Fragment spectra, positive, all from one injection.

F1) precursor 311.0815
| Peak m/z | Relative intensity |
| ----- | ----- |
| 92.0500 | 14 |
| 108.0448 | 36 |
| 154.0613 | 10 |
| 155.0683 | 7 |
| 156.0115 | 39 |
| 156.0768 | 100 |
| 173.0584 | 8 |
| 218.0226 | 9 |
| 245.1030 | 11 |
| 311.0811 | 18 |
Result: Likely Sulfadimethoxine, COc1cc(NS(=O)(=O)c2ccc(N)cc2)nc(OC)n1 (C12H14N4O4S, [M+H]+). Likely class: Benzene and substituted derivatives. Retention 3.8 min.
Structure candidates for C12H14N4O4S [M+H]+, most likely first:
79% Sulfadimethoxine, COc1cc(NS(=O)(=O)c2ccc(N)cc2)nc(OC)n1
9% sulphamoprine, COc1cc(OC)nc(NS(=O)(=O)c2ccc(N)cc2)n1
5% Sulfadoxine, COc1ncnc(NS(=O)(=O)c2ccc(N)cc2)c1OC
7% not listed

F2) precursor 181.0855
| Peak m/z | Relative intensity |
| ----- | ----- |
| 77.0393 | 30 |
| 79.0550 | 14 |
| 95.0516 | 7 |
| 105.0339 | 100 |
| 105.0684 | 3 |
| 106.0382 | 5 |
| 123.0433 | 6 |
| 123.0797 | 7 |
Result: Ranked ion formulas (unconfirmed): C10H13O3+ 0.52. The first would be C10H12O3 as [M+H]+. Retention 3.9 min.

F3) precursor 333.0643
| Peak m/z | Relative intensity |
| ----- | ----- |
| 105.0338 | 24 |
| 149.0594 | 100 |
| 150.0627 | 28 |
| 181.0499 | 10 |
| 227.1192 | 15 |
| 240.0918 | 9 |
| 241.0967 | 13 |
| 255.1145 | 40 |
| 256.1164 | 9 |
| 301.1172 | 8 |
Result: Likely Sulfadimethoxine, COc1cc(NS(=O)(=O)c2ccc(N)cc2)nc(OC)n1 (C12H14N4O4S, [M+Na]+). Likely class: Benzene and substituted derivatives. This ion alone may not settle the call. Retention 3.9 min.

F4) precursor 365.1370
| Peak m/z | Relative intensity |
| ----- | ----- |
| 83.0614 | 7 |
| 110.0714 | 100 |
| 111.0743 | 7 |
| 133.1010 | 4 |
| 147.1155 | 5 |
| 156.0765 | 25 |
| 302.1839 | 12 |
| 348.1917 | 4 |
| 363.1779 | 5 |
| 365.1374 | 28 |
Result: Tentatively Di(propylene glycol) dibenzoate, CC(COCC(C)OC(=O)c1ccccc1)OC(=O)c1ccccc1 or a related isomer (C20H22O5, [M+Na]+). This ion alone may not settle the call. Retention 3.9 min.

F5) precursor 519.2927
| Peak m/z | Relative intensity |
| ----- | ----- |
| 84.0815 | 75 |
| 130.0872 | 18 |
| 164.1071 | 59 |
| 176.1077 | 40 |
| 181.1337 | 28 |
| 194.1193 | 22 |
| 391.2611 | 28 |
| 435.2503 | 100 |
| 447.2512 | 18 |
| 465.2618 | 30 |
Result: Losses from the precursor: 3 H2O to 465.2618. Fragments: 435.2503 C23H35N2O6+, 164.1071 C10H14NO+, 84.0815 C5H10N+. Tentative composition C24H43N2O10+. Retention 4.1 min.

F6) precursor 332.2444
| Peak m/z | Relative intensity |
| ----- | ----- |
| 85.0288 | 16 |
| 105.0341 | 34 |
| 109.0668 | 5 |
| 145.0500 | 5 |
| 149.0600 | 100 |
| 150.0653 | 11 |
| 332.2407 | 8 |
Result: Ion formula C17H34NO5+; adduct and structure open. A better scan would help confirm this. Retention 4.2 min.

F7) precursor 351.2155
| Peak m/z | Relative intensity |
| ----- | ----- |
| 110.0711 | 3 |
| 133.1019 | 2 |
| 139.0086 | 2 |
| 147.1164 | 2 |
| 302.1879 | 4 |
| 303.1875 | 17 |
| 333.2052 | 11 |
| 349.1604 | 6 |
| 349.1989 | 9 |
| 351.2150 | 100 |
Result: Losses from the precursor: H2O to 333.2052. Tentative composition C18H32NaO5+. A better scan would help confirm this. Retention 4.2 min.

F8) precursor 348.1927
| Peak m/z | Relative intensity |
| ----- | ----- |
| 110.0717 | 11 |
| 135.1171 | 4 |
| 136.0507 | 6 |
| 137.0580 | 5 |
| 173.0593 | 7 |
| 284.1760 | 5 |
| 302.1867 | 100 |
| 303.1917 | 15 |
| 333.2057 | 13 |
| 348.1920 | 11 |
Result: Losses from the precursor: CH2O2 to 302.1867. Main product ions: 302.1867 C17H24N3O2+, 173.0593 C11H9O2+, 136.0507 C6H6N3O+, 110.0717 C5H8N3+. Tentative composition C18H26N3O4+. Retention 4.3 min.

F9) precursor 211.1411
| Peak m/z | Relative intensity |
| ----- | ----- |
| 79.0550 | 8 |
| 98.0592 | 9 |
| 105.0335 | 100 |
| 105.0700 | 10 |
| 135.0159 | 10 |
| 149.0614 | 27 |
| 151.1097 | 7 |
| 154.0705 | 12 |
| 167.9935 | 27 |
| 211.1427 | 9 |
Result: Unassigned. Retention 4.3 min.

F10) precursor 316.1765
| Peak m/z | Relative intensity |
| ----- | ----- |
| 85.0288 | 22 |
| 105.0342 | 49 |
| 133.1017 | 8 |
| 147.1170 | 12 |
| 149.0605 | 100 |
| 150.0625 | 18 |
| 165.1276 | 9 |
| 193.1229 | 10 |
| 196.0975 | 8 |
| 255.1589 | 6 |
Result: Likely 2-[2-[2-(2-hydroxyethoxy)ethoxy]ethoxy]ethyl benzoate, O=C(OCCOCCOCCOCCO)c1ccccc1 (C15H22O6, [M+NH4]+). Likely class: Benzene and substituted derivatives. Retention 4.5 min.
Structure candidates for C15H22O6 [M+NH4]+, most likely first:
74% 2-[2-[2-(2-hydroxyethoxy)ethoxy]ethoxy]ethyl benzoate, O=C(OCCOCCOCCOCCO)c1ccccc1
26% not listed

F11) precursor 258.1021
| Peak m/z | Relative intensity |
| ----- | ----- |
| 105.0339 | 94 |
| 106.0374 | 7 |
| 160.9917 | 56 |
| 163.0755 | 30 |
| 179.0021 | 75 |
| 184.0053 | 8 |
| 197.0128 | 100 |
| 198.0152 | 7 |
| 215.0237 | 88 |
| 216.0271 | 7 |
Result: Probably not a sample metabolite as such: calcium adduct ion, CaC10H20NO4+. Retention 4.6 min.

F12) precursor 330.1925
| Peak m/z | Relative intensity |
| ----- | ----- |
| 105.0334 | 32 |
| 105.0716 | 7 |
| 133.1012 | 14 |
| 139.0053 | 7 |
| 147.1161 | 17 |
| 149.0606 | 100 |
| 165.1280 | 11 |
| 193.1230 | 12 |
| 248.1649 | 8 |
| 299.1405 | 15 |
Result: Fragments: 149.0606 C9H9O2+, 147.1161 C11H15+, 105.0334 C7H5O+. Ion C16H28NO6+, likely [M+NH4]+ of C16H24O6; structure open. Retention 4.7 min.
Structure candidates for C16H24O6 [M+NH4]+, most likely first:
46% 2-[2-[2-(2-methoxyethoxy)ethoxy]ethoxy]ethyl benzoate, COCCOCCOCCOCCOC(=O)c1ccccc1
54% not listed

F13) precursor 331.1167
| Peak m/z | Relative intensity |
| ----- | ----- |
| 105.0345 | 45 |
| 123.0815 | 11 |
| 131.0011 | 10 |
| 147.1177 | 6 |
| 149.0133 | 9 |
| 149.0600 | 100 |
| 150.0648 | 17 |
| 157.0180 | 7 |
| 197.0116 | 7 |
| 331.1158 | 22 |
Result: Main product ions: 149.0600 C9H9O2+, 147.1177 C11H15+, 123.0815 C8H11O+, 105.0345 C7H5O+. Ion C16H20NaO6+, likely [M+Na]+ of C16H20O6; structure open. Retention 4.8 min.
Structure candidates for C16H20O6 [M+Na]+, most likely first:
9% 2-[2-(2-prop-2-enoyloxyethoxy)ethoxy]ethyl benzoate, C=CC(=O)OCCOCCOCCOC(=O)c1ccccc1
8% CCOC(=O)CC1(C2(c3ccccc3)OCCO2)OCCO1
83% not listed

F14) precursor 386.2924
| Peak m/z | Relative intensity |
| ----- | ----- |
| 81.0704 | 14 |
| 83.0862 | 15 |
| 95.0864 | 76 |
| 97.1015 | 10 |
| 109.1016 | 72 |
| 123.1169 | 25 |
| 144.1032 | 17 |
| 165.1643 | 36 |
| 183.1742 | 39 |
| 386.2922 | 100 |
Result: Ion C21H40NO5+, likely [M+H]+ of C21H39NO5; structure open. Retention 5.3 min.

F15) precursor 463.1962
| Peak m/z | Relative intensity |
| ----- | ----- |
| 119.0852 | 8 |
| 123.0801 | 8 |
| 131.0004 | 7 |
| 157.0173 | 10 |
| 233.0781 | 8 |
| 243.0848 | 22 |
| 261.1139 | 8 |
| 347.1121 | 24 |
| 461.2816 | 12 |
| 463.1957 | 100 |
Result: Ion C22H32NaO9+, likely [M+Na]+ of C22H32O9; structure open. A better scan would help confirm this. Retention 5.4 min.

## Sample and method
Species: Homo sapiens
Mass spectrometer: maXis
Preparation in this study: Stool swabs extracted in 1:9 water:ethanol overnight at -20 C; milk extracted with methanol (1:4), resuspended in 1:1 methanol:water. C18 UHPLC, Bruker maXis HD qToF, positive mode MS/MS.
Material: infant stool
Method: C18 RP-UHPLC, positive mode, Bruker maXis
Clinical group: preterm infant
Dataset: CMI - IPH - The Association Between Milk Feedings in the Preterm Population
